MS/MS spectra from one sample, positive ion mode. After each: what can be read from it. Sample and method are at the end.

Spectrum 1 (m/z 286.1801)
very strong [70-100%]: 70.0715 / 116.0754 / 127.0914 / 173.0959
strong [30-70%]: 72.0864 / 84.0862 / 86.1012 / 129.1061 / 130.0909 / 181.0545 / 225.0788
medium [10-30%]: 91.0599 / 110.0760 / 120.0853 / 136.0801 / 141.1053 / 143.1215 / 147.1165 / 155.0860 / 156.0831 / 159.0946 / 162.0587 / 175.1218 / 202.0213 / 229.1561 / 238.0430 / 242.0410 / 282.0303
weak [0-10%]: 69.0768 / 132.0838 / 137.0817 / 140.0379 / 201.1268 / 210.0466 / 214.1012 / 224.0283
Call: Tentative composition C13H24N3O4+. Some main peaks are unassigned, so the spectrum may be mixed. RT = 2.7 min

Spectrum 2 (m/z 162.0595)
very strong [70-100%]: 116.0535 [C5H10NS+ loss of CH2O2]
strong [30-70%]: 89.0433 [C4H9S+ loss of C2H3NO2] / 134.0638 [C5H12NOS+ loss of CO] / 144.0490 [C6H10NOS+ loss of H2O] / 162.0585 [C6H12NO2S+ precursor]
medium [10-30%]: 107.0535 [C4H11OS+ loss of C2HNO] / 117.0595
weak [0-10%]: 79.0587 / 90.0384 / 91.0584 / 105.0489 / 106.0699 [C4H12NS+ loss of C2O2] / 117.0385 / 133.0568 / 145.0532
Call: Tentative composition C6H12NO2S+. A better scan would help confirm this. (p = 0.89). RT = 2.7 min

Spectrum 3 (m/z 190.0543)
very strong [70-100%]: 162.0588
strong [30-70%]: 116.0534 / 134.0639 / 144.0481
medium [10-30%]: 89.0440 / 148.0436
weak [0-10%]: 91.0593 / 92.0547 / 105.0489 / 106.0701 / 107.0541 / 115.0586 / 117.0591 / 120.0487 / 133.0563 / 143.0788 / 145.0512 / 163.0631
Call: Likely metal adduct ion. (p = 0.68). RT = 2.7 min

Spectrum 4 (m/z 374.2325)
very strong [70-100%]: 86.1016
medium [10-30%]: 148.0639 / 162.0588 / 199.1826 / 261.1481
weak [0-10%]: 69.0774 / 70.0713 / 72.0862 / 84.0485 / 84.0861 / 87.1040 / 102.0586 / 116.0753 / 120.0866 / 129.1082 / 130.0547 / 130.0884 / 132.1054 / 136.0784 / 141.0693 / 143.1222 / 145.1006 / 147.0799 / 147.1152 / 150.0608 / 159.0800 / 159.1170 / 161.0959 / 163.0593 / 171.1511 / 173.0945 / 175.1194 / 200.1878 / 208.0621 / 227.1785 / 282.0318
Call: Likely formula C17H31N3O6 ([M+H]+, ion C17H32N3O6+). Some main peaks are unassigned, so the spectrum may be mixed. RT = 2.8 min

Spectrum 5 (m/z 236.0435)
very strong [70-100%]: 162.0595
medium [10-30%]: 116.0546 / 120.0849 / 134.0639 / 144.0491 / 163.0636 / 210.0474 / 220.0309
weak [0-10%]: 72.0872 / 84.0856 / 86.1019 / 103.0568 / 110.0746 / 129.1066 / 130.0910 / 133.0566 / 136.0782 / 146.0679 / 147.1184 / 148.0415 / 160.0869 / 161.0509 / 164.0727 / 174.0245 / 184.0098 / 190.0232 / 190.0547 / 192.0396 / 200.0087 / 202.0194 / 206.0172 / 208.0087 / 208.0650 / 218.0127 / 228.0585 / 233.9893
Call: Tentative formulas, best first: C8H14NO3S2+ (score 0.11, explains 44%). RT = 2.8 min

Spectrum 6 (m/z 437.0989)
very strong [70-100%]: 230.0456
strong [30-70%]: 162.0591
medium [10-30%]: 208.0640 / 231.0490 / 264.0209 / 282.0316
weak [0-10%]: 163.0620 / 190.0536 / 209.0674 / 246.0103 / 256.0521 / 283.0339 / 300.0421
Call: Tentative composition C20H18N2NaO8+. (p = 0.87). RT = 2.8 min

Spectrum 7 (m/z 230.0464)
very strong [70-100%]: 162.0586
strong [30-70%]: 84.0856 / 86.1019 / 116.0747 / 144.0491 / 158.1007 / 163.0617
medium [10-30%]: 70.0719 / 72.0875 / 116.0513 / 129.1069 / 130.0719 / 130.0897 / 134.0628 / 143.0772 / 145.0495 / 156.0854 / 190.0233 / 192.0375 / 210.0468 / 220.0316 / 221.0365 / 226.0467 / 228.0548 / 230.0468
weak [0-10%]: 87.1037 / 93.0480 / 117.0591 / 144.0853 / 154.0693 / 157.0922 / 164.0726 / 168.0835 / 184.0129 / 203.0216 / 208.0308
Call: Tentative composition C7H13NNaO4S+. Another ion of the same compound would help confirm this. Some main peaks are unassigned, so the spectrum may be mixed. RT = 2.8 min

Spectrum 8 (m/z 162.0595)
very strong [70-100%]: 116.0540 [C5H10NS+ loss of CH2O2]
strong [30-70%]: 89.0439 [C4H9S+ loss of C2H3NO2] / 134.0648 [C5H12NOS+ loss of CO] / 144.0490 [C6H10NOS+ loss of H2O] / 162.0592 [C6H12NO2S+ precursor]
medium [10-30%]: 107.0537 [C4H11OS+ loss of C2HNO]
weak [0-10%]: 77.0447 / 79.0600 / 90.0434 / 91.0593 / 105.0500 / 106.0695 [C4H12NS+ loss of C2O2] / 117.0590 / 133.0560 / 145.0531
Call: Tentative composition C6H12NO2S+. A better scan would help confirm this. (p = 0.90). RT = 2.8 min

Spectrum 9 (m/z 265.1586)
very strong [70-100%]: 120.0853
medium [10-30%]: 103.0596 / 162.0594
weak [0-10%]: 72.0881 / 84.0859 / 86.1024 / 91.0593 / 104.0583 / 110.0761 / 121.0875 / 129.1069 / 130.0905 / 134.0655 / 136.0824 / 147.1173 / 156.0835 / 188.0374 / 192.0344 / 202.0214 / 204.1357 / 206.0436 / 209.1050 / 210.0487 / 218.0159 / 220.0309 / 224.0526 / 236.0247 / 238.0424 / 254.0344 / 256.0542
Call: Likely formula C14H20N2O3 ([M+H]+, ion C14H21N2O3+). Some main peaks are unassigned, so the spectrum may be mixed. RT = 2.8 min

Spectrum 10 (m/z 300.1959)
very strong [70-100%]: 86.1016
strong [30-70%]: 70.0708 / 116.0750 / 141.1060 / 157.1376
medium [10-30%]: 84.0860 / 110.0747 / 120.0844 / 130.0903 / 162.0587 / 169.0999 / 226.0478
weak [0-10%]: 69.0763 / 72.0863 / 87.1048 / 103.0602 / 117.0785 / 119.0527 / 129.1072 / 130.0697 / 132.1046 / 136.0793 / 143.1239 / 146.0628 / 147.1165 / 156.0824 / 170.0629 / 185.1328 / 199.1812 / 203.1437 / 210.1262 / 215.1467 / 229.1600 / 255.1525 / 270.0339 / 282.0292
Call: Tentative composition C14H26N3O4+. A better scan would help confirm this. Some main peaks are unassigned, so the spectrum may be mixed. RT = 2.9 min

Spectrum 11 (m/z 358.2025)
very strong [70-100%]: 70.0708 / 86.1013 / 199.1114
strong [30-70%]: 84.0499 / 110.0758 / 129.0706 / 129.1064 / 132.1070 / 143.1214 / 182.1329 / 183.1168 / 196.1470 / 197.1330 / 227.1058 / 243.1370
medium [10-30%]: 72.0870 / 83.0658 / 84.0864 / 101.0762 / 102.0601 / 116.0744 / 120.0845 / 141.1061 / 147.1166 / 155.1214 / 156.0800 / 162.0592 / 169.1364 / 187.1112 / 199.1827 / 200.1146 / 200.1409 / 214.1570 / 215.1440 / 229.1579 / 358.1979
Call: Tentative composition C21H28NO4+. A better scan would help confirm this. Some main peaks are unassigned, so the spectrum may be mixed. RT = 2.9 min

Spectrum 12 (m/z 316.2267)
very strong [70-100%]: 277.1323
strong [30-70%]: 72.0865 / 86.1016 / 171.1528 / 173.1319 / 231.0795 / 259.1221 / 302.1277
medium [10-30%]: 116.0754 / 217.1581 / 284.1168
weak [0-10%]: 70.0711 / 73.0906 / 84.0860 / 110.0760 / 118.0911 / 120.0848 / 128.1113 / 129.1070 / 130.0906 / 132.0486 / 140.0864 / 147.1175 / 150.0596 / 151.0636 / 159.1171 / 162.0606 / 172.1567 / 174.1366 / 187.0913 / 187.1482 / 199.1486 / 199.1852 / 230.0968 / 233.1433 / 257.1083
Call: Tentative composition C15H30N3O4+. A better scan would help confirm this. Some main peaks are unassigned, so the spectrum may be mixed. RT = 2.9 min

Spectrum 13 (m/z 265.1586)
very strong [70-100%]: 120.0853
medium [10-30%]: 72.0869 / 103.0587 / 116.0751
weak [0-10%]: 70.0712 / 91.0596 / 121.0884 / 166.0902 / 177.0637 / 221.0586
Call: Likely formula C14H20N2O3 ([M+H]+, ion C14H21N2O3+). Some main peaks are unassigned, so the spectrum may be mixed. RT = 2.9 min

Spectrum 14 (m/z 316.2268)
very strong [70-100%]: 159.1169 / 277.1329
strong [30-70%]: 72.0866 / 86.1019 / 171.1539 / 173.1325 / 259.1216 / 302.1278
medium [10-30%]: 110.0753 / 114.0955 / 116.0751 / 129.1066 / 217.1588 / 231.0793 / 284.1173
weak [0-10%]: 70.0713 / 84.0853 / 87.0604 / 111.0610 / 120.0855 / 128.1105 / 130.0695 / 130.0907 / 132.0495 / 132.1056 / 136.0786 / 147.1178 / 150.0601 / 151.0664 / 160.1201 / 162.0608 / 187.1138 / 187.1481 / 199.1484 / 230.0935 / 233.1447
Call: Tentative composition C15H30N3O4+. A better scan would help confirm this. Some main peaks are unassigned, so the spectrum may be mixed. RT = 2.9 min

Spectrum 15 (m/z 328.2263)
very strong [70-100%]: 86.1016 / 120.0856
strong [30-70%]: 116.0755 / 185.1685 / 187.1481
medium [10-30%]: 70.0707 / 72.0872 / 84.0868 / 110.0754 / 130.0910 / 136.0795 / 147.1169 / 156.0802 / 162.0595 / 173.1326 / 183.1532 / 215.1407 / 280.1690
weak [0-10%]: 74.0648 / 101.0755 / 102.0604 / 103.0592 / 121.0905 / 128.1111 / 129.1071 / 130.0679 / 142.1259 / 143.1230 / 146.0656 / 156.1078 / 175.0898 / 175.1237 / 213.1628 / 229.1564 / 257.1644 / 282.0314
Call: Tentative composition C16H30N3O4+. A better scan would help confirm this. Some main peaks are unassigned, so the spectrum may be mixed. RT = 2.9 min

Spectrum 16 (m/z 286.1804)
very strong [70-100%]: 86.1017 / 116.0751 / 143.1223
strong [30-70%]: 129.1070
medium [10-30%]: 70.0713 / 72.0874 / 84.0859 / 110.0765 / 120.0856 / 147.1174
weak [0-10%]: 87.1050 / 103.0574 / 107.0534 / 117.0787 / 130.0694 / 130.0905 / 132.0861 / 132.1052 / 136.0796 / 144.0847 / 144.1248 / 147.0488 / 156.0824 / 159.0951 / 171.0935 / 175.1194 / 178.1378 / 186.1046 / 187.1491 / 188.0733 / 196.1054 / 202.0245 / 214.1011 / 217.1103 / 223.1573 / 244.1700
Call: Likely formula C13H23N3O4 ([M+H]+, ion C13H24N3O4+). Some main peaks are unassigned, so the spectrum may be mixed. RT = 3.0 min

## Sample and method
Organism: Mus musculus
Acquired on: impact
Treatment: Trypanosoma cruzi infection (CL+Luc)
Latitude and longitude as deposited: 32.84 N, 117.26 W
Extract: 50% methanol
Infection phase: post
Method: LC-MS C18 positive ESI, maXis Impact
Time: day 17 post-infection
Material: feces
Health: Chagas disease (infected)
